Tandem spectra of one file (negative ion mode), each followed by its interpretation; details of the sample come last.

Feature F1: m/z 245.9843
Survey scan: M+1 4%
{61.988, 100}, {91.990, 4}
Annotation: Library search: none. Ranked ion formulas (unconfirmed): C4H9NO7PS- (61% of fragment height). RT = 16.1 min Energy setting: 53.

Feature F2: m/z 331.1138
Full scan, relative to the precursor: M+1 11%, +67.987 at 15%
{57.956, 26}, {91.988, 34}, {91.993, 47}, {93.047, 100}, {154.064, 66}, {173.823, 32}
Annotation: Ion formula probably C12H16N6NaO4-. Another ion of the same compound would help confirm this. RT = 16.1 min Energy setting: 53.
Peaks: 154.064 C9H9NNa-; 93.047 C5H5N2-

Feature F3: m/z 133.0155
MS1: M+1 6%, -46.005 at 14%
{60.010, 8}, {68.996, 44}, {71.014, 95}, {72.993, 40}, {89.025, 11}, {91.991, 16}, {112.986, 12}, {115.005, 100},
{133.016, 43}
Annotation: Ion formula probably C5HN4O-. A better scan would help confirm this. RT = 16.1 min Energy setting: 53.

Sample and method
Organism: Mus musculus
MS platform: Thermo Q Exactive Orbitrap
Preparation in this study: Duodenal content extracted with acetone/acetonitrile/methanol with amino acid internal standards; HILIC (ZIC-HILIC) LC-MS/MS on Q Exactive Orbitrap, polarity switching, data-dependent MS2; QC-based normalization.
Material: duodenum intestinal content
Run details: chromatography: HILIC; Merck SeQuant ZIC-HILIC (150 x 2.1 mm, 5 µm)
Dataset: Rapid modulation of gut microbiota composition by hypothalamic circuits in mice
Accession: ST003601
